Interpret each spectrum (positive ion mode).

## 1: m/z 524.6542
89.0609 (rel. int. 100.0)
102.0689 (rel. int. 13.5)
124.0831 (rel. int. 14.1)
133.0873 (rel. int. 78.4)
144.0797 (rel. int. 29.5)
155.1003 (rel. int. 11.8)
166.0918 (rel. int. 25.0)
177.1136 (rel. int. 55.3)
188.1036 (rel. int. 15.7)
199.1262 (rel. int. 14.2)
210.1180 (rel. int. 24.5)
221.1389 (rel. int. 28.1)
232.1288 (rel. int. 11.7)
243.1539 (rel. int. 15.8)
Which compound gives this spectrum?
Small ions: 89.0609 C4H9O2+. Often a marker: 89.0609 (polyethylene glycol unit); isomers are possible. RT 228 s.

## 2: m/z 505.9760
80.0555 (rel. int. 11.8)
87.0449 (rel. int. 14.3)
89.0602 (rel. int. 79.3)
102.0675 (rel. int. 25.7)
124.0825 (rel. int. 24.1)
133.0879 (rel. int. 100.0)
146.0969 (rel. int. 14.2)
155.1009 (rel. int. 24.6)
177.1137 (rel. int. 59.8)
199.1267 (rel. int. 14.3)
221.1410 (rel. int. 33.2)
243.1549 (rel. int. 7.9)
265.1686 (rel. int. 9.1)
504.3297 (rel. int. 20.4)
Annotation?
Small ions: 89.0602 C4H9O2+, 87.0449 C4H7O2+. Often a marker: 89.0602 (polyethylene glycol unit); isomers are possible. RT 228 s.

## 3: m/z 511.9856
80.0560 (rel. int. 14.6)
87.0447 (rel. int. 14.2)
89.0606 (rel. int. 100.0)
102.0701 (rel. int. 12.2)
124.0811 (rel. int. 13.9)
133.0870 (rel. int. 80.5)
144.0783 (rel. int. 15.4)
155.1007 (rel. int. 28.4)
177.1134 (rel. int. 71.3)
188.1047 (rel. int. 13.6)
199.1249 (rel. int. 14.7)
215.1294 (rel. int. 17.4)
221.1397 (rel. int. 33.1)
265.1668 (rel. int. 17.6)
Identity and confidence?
Small ions: 89.0606 C4H9O2+, 87.0447 C4H7O2+. Often a marker: 89.0606 (polyethylene glycol unit); isomers are possible. RT 228 s.

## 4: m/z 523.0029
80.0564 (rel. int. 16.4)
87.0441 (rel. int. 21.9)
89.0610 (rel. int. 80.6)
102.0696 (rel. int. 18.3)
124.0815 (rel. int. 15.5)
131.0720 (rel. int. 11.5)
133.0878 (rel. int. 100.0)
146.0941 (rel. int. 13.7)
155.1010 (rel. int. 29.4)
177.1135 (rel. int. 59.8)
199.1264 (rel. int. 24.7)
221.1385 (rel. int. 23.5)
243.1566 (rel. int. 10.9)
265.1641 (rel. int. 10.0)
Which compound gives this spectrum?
Small ions: 89.0610 C4H9O2+, 87.0441 C4H7O2+. Often a marker: 89.0610 (polyethylene glycol unit); isomers are possible. RT 229 s.

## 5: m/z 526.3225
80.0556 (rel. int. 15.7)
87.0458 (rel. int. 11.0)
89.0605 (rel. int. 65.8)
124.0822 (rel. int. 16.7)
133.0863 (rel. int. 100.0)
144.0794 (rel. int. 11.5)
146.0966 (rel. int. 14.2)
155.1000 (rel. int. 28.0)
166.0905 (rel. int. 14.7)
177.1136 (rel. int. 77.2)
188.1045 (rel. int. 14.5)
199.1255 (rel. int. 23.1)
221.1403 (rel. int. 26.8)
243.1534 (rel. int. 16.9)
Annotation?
Ion formula probably C24H48NO11+. This scan alone may not settle the call. RT 229 s.
Peak formulas, by exact mass: 221.1403 C10H21O5+; 177.1136 C8H17O4+; 146.0966 C10H12N+; 89.0605 C4H9O2+; 87.0458 C4H7O2+

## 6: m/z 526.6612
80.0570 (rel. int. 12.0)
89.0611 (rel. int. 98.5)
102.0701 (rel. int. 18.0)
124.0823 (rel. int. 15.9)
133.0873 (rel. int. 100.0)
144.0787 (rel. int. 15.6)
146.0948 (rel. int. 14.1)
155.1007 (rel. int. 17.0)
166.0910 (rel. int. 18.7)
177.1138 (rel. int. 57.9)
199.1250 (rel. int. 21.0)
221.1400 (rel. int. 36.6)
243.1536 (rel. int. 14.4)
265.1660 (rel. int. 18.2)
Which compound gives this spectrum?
Small ions: 89.0611 C4H9O2+. Often a marker: 89.0611 (polyethylene glycol unit); isomers are possible. RT 229 s.

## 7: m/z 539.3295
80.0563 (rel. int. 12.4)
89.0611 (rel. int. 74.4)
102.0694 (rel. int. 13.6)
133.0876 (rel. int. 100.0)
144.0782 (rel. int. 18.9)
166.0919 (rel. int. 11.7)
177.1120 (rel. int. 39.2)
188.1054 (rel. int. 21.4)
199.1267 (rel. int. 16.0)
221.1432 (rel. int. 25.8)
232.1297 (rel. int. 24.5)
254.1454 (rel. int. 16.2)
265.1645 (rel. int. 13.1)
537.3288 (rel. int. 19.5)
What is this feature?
Small ions: 89.0611 C4H9O2+. Often a marker: 89.0611 (polyethylene glycol unit); isomers are possible. RT 229 s.

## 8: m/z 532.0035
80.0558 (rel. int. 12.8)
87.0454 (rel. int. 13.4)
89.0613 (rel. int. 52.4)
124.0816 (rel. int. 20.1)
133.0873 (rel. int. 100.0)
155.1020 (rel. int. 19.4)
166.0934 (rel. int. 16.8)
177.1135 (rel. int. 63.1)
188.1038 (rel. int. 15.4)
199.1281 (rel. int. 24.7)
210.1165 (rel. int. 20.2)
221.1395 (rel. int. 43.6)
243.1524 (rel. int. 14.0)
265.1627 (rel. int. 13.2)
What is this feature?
Small ions: 89.0613 C4H9O2+, 87.0454 C4H7O2+. Often a marker: 89.0613 (polyethylene glycol unit); isomers are possible. RT 229 s.

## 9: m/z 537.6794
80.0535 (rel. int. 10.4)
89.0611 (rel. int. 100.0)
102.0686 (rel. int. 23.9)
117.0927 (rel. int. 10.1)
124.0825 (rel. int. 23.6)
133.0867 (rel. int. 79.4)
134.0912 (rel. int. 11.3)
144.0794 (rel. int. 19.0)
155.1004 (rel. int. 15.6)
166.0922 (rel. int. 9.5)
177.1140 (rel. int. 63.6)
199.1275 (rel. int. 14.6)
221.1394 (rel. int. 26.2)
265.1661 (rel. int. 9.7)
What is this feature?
Small ions: 89.0611 C4H9O2+. Often a marker: 89.0611 (polyethylene glycol unit); isomers are possible. RT 229 s.

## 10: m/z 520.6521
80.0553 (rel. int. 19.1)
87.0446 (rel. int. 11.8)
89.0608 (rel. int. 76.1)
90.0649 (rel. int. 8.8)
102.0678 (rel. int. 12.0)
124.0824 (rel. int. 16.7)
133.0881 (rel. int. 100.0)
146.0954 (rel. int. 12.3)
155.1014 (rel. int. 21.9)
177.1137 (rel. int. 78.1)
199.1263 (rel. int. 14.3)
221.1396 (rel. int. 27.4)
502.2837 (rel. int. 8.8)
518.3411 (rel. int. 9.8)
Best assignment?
Small ions: 89.0608 C4H9O2+, 87.0446 C4H7O2+. Often a marker: 89.0608 (polyethylene glycol unit); isomers are possible. RT 230 s.

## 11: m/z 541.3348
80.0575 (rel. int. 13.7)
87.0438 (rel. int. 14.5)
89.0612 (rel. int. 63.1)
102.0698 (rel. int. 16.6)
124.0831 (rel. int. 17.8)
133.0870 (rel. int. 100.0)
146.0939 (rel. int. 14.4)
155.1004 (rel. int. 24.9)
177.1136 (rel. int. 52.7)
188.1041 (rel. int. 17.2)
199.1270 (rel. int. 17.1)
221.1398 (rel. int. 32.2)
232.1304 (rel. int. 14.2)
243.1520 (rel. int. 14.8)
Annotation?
Small ions: 89.0612 C4H9O2+, 87.0438 C4H7O2+. Often a marker: 89.0612 (polyethylene glycol unit); isomers are possible. RT 230 s.

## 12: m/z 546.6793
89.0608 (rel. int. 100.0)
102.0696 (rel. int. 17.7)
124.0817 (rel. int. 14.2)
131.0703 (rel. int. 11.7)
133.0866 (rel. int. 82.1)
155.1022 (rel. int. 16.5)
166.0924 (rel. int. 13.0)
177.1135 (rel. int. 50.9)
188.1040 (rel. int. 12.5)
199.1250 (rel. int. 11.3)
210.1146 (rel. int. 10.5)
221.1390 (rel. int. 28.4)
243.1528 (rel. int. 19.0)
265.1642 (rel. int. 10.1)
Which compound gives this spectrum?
Small ions: 89.0608 C4H9O2+. Often a marker: 89.0608 (polyethylene glycol unit); isomers are possible. RT 230 s.

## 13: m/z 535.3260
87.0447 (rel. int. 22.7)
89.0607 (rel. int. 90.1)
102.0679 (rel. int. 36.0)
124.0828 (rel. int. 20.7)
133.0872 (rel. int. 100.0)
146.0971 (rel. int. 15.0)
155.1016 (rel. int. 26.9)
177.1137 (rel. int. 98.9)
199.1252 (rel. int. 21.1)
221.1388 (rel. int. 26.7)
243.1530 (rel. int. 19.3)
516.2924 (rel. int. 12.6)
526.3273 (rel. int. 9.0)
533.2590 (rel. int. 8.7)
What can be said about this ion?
Small ions: 89.0607 C4H9O2+, 87.0447 C4H7O2+. Often a marker: 89.0607 (polyethylene glycol unit); isomers are possible. RT 230 s.

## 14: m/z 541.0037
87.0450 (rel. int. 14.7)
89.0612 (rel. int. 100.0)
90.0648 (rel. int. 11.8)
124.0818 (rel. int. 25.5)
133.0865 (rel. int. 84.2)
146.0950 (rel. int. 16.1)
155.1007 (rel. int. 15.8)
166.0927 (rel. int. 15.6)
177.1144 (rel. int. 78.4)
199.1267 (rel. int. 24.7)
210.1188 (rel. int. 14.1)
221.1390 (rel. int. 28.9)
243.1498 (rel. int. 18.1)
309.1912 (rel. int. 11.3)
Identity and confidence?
Small ions: 89.0612 C4H9O2+, 87.0450 C4H7O2+. Often a marker: 89.0612 (polyethylene glycol unit); isomers are possible. RT 231 s.

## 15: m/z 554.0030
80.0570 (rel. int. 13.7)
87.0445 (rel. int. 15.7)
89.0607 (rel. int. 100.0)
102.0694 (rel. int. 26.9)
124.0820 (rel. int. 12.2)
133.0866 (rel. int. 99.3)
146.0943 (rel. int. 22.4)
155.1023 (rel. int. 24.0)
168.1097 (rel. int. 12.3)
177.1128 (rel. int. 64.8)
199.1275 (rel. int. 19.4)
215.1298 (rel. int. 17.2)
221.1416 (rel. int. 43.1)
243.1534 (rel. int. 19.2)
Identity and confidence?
Small ions: 89.0607 C4H9O2+, 87.0445 C4H7O2+. Often a marker: 89.0607 (polyethylene glycol unit); isomers are possible. RT 231 s.

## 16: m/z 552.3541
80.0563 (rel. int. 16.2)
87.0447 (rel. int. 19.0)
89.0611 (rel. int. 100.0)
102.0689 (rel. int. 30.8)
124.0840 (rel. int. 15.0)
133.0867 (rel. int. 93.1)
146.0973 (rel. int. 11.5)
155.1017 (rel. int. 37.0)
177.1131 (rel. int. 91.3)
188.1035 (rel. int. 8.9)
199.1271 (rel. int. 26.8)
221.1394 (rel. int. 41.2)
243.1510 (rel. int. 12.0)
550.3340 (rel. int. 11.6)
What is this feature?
Small ions: 89.0611 C4H9O2+, 87.0447 C4H7O2+. Often a marker: 89.0611 (polyethylene glycol unit); isomers are possible. RT 231 s.

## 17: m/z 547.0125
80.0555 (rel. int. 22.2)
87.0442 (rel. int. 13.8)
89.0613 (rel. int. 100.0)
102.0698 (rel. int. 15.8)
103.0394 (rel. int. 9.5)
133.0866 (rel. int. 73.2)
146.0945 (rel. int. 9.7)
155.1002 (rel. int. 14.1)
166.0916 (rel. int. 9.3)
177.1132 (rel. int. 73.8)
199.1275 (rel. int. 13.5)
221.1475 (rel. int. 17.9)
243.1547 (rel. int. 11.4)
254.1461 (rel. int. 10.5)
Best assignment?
Small ions: 103.0394 C4H7O3+, 89.0613 C4H9O2+, 87.0442 C4H7O2+. Often a marker: 89.0613 (polyethylene glycol unit); isomers are possible. RT 231 s.

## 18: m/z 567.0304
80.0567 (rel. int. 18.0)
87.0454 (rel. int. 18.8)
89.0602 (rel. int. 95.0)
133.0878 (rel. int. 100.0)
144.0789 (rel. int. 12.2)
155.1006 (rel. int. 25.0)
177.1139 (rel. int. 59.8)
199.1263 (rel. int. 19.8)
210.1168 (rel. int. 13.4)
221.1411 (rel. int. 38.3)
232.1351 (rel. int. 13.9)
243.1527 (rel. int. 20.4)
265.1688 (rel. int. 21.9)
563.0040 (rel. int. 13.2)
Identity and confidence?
Small ions: 89.0602 C4H9O2+, 87.0454 C4H7O2+. Often a marker: 89.0602 (polyethylene glycol unit); isomers are possible. RT 232 s.

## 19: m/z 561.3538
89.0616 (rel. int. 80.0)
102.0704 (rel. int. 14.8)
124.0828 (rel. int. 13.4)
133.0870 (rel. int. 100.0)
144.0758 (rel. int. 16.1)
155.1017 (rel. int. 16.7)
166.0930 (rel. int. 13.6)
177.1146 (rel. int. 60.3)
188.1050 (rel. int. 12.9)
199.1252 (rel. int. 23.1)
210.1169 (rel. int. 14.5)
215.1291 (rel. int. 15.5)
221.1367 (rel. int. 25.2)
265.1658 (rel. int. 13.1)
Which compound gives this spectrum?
Small ions: 89.0616 C4H9O2+. Often a marker: 89.0616 (polyethylene glycol unit); isomers are possible. RT 232 s.

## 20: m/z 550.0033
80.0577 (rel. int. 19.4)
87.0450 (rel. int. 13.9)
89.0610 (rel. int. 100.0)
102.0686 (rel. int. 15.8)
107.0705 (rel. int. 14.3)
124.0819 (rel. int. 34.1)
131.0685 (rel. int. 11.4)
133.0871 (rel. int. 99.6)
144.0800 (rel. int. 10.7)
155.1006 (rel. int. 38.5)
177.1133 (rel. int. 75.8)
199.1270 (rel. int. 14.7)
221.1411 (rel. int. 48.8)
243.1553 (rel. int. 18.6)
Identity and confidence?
Small ions: 107.0705 C4H11O3+, 89.0610 C4H9O2+, 87.0450 C4H7O2+. Often a marker: 89.0610 (polyethylene glycol unit); isomers are possible. RT 232 s.

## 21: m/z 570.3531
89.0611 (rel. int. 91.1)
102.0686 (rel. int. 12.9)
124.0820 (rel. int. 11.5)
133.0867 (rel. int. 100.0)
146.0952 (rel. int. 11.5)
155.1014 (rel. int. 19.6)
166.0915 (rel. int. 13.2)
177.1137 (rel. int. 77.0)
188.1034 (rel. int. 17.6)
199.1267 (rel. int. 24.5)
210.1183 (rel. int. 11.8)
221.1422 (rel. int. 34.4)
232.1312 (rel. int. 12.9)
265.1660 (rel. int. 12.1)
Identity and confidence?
Ion formula probably C26H52NO12+. This scan alone may not settle the call. RT 233 s.
Peak formulas, by exact mass: 265.1660 C12H25O6+; 177.1137 C8H17O4+; 89.0611 C4H9O2+

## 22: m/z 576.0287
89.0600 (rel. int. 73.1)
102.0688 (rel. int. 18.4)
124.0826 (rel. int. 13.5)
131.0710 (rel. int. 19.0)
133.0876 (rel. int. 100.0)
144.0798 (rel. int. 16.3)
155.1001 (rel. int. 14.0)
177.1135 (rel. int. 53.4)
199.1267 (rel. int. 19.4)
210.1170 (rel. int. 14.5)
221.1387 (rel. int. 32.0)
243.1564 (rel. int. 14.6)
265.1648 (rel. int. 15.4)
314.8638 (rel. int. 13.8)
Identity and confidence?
Small ions: 89.0600 C4H9O2+. Often a marker: 89.0600 (polyethylene glycol unit); isomers are possible. RT 233 s.

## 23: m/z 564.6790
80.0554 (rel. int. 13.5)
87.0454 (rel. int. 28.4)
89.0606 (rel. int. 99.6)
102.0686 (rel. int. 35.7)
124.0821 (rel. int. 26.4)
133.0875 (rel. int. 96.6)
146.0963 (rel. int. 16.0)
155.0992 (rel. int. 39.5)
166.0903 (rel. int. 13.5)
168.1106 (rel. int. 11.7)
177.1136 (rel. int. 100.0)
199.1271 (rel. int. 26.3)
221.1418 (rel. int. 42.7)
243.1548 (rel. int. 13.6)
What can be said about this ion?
Small ions: 89.0606 C4H9O2+, 87.0454 C4H7O2+. Often a marker: 89.0606 (polyethylene glycol unit); isomers are possible. RT 233 s.

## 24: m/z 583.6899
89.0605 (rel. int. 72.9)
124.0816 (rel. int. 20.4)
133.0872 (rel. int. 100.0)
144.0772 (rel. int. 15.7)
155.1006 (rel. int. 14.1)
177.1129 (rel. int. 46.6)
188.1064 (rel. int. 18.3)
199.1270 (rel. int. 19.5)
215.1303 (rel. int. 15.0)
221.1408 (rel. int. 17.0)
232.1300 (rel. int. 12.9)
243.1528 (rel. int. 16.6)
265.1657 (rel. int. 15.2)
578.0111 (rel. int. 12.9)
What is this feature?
Small ions: 89.0605 C4H9O2+. Often a marker: 89.0605 (polyethylene glycol unit); isomers are possible. RT 233 s.

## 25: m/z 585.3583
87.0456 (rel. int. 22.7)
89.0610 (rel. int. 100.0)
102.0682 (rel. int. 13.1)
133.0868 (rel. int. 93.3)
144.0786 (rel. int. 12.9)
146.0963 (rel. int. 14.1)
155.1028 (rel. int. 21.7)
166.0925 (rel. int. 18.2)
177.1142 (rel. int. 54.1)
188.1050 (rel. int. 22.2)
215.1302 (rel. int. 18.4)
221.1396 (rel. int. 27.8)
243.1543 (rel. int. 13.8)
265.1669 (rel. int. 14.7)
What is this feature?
Small ions: 89.0610 C4H9O2+, 87.0456 C4H7O2+. Often a marker: 89.0610 (polyethylene glycol unit); isomers are possible. RT 234 s.

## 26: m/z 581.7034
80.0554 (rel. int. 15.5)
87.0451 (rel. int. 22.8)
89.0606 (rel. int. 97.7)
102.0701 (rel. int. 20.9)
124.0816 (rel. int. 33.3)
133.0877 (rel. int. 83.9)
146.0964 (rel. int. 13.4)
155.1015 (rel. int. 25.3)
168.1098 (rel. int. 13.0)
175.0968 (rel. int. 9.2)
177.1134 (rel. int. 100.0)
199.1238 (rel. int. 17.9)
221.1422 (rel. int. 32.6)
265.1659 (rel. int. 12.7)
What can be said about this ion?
Small ions: 89.0606 C4H9O2+, 87.0451 C4H7O2+. Often a marker: 89.0606 (polyethylene glycol unit); isomers are possible. RT 234 s.

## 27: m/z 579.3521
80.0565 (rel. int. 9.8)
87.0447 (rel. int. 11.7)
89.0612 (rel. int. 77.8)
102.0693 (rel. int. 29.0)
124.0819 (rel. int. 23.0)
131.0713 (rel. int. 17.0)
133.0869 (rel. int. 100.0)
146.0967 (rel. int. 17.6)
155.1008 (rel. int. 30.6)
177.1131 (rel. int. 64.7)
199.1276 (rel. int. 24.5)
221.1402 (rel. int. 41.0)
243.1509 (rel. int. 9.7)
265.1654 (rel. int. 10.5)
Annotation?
Ion formula probably C32H51O9+. This scan alone may not settle the call. RT 234 s.
Peak formulas, by exact mass: 265.1654 C12H25O6+; 131.0713 C6H11O3+; 87.0447 C4H7O2+

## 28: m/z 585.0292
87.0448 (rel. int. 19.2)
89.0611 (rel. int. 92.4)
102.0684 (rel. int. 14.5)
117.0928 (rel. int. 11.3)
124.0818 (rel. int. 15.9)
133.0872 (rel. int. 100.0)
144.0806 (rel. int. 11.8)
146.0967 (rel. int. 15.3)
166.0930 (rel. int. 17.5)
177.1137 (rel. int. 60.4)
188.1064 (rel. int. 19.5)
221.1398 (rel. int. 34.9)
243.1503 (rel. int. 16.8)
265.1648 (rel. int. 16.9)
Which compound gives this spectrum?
Small ions: 117.0928 C6H13O2+, 89.0611 C4H9O2+, 87.0448 C4H7O2+. Often a marker: 89.0611 (polyethylene glycol unit); isomers are possible. RT 235 s.

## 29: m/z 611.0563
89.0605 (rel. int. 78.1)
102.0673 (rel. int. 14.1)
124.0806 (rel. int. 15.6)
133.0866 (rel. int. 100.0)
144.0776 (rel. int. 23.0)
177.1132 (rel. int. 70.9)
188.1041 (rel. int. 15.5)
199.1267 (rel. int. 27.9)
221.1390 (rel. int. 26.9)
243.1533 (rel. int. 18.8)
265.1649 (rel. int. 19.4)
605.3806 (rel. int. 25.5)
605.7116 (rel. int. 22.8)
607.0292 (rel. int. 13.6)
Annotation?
Ion formula probably C25H23BrF3N4O4S+. This scan alone may not settle the call. RT 235 s.
Peak formulas, by exact mass: 188.1041 C7H14N3O3+; 144.0776 C5H10N3O2+; 102.0673 C3H8N3O+
Chance of each structure for C25H22BrF3N4O4S [M+H]+: 18% Saprisartan, CCc1nc(C2CC2)c(C(N)=O)n1Cc1ccc2oc(-c3ccccc3NS(=O)(=O)C(F)(F)F)c(Br)c2c1; 82% none of these

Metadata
Source: Homo sapiens
Mass spectrometer: maXis
Study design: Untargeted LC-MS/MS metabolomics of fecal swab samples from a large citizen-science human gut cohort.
Material: feces
Extract: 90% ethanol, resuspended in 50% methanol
Study: AmericanGut3K dataset
Tags: Fecal
MassIVE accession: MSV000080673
